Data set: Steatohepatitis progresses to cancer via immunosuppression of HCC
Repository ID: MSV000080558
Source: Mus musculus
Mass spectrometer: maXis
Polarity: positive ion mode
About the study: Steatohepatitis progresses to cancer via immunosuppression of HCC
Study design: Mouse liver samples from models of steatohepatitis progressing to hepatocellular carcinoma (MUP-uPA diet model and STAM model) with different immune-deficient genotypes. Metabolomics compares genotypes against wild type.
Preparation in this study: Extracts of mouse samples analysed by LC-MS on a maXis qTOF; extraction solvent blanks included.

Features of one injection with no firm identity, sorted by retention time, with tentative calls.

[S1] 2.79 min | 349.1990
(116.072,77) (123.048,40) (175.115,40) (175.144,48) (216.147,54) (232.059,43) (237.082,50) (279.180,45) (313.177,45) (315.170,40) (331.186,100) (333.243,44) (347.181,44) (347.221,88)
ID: Mass differences fit 2 H2O to 313.177. No formula scored well. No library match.

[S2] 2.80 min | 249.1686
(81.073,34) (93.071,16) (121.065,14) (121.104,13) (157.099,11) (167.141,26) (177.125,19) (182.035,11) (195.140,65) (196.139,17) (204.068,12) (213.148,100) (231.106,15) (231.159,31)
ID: Mass differences fit H2O to 231.159, 2 H2O to 213.148. Fragments with one fitting formula: 93.071 C7H9+. No formula scored well. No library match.

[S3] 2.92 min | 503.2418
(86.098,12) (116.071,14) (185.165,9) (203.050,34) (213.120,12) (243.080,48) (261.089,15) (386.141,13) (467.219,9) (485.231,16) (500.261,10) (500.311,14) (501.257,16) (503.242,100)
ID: Mass differences fit H2O to 485.231. Fragments with one fitting formula: 116.071 C5H10NO2+. No formula scored well. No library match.

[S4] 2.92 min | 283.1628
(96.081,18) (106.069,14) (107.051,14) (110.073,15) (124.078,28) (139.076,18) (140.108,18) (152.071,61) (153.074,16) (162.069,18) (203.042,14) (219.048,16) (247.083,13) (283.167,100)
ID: Fragments with one fitting formula: 140.108 C8H14NO+, 96.081 C6H10N+. No formula scored well. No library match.

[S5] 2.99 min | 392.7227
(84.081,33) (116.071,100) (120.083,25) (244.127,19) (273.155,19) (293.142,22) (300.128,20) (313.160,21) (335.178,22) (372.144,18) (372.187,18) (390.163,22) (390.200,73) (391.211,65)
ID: Fragments with one fitting formula: 116.071 C5H10NO2+, 84.081 C5H10N+. Possible markers: 84.081 (lysine or pipecolate immonium). No formula scored well. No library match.

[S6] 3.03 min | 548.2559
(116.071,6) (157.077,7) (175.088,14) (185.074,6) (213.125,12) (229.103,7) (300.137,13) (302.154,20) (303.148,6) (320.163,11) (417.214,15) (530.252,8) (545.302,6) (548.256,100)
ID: Fragments with one fitting formula: 116.071 C5H10NO2+. No formula scored well. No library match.

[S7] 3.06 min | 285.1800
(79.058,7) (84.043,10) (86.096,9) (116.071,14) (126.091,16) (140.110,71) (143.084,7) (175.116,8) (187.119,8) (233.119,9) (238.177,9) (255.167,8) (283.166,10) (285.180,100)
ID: Fragments with one fitting formula: 116.071 C5H10NO2+, 86.096 C5H12N+. No formula scored well. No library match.

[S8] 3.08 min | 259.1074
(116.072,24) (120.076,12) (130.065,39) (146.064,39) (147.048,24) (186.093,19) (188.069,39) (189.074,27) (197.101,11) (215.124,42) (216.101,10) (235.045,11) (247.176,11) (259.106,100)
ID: Mass differences fit HNCO to 216.101, C5H7NO3 to 130.065. Fragments with one fitting formula: 130.065 C9H8N+, 116.072 C5H10NO2+. Possible markers: 130.065 (indole methylene). No formula scored well. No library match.

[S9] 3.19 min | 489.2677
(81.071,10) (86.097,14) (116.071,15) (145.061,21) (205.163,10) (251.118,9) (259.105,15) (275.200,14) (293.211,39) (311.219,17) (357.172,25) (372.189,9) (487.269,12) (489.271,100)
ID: Fragments with one fitting formula: 145.061 C5H9N2O3+, 116.071 C5H10NO2+, 81.071 C6H9+. No formula scored well. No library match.

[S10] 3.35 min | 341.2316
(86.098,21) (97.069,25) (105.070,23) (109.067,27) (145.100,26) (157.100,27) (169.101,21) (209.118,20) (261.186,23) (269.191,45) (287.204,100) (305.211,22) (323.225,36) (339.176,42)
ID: Mass differences fit 2 H2O to 305.211. Fragments with one fitting formula: 105.070 C8H9+. No formula scored well. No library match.

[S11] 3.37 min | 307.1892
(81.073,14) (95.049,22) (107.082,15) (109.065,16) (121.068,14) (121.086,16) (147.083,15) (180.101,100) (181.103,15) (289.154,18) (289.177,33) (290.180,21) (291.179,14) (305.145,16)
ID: Fragments with one fitting formula: 121.086 C5H13O3+, 107.082 C3H11N2O2+. No formula scored well. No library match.

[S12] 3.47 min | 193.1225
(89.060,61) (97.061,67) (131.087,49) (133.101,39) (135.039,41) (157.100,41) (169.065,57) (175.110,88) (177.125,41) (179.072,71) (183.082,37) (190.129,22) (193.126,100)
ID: Mass differences fit C2H4O2 to 133.101. Fragments with one fitting formula: 133.101 C10H13+, 89.060 C4H9O2+. Possible markers: 89.060 (polyethylene glycol unit). No formula scored well. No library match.

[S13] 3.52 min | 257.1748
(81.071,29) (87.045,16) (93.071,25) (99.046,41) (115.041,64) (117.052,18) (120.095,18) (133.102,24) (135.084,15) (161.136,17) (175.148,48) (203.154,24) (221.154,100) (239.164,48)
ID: C14H25O4+; most likely C14H24O4 as [M+H]+. No structure assigned. Much of the strong signal is not assigned to this ion.

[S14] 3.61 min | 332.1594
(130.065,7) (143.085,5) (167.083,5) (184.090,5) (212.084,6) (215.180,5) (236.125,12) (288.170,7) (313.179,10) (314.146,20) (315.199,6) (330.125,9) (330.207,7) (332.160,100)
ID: Mass differences fit CO2 to 288.170. Fragments with one fitting formula: 143.085 C11H11+, 130.065 C9H8N+. Possible markers: 130.065 (indole methylene). No formula scored well. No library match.

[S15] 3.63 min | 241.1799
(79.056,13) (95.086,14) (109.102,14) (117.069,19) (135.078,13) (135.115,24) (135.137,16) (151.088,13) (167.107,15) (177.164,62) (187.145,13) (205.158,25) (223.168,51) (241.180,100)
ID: The ion is C14H25O3+.

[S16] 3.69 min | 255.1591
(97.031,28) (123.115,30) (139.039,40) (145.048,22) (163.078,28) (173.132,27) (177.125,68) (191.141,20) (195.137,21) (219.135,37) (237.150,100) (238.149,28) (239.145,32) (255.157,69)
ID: No formula scored well. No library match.

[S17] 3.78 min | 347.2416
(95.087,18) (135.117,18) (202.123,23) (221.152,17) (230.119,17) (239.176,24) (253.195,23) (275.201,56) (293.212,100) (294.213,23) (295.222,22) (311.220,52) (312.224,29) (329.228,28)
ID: Ion formula probably C18H35O6+.

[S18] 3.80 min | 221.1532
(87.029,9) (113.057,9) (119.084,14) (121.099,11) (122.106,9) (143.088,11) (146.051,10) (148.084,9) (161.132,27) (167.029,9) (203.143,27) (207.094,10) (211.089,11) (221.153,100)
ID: The ion is C14H21O2+.

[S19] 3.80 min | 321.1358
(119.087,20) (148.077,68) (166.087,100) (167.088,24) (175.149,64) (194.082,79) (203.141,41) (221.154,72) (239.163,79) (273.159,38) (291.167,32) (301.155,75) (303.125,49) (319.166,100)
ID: Mass differences fit H2O to 303.125. No formula scored well. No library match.

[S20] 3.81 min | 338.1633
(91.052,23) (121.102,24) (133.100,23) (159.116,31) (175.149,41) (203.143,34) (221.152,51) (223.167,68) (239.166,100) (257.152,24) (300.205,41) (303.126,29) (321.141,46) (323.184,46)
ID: Mass differences fit H2O + NH3 to 303.126. No formula scored well. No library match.

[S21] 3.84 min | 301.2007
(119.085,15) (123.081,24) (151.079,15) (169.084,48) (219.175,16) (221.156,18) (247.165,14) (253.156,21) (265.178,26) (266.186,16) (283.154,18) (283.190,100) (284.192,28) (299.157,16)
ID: Ion formula probably C16H29O5+.

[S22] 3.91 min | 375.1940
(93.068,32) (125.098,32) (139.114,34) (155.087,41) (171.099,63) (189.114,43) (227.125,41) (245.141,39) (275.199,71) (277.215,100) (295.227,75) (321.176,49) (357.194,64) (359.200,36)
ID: Mass differences fit HPO3 to 295.227. No formula scored well. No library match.

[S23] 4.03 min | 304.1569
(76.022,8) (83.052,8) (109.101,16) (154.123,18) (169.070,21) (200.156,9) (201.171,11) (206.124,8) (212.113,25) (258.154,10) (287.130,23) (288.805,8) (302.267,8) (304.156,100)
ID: Mass differences fit NH3 to 287.130. Fragments with one fitting formula: 154.123 C9H16NO+, 109.101 C8H13+. No formula scored well. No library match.

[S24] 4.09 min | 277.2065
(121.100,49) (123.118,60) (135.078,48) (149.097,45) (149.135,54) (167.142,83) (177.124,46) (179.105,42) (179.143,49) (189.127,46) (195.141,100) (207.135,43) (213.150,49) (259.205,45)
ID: No formula scored well. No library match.

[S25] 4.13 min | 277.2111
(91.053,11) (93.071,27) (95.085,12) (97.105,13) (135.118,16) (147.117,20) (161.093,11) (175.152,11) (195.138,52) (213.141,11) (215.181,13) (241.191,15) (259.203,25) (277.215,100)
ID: Mass differences fit 2 H2O to 241.191. Candidate ion formulas, none certain: C13H29N2O4+, score 0.49. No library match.

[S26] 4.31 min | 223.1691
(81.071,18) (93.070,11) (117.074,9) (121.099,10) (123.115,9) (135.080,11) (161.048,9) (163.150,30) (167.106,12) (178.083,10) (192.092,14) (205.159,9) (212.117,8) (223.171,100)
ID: The ion is C14H23O2+.

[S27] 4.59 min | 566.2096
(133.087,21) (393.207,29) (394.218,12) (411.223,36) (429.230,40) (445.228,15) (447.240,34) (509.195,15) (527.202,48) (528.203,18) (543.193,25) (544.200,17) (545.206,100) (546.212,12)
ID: Fragments with one fitting formula: 133.087 C6H13O3+. Possible markers: 133.087 (polyethylene glycol unit). No formula scored well. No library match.

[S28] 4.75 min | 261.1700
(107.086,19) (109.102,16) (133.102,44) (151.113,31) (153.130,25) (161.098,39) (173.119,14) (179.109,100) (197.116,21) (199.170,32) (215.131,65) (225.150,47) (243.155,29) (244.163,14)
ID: Ion formula probably C13H25O5+. Much of the strong signal is not assigned to this ion.

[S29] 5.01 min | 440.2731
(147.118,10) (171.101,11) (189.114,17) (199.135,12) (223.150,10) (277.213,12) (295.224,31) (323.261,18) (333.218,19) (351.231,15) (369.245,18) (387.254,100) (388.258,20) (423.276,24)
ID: Fragments with one fitting formula: 147.118 C11H15+. No formula scored well. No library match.
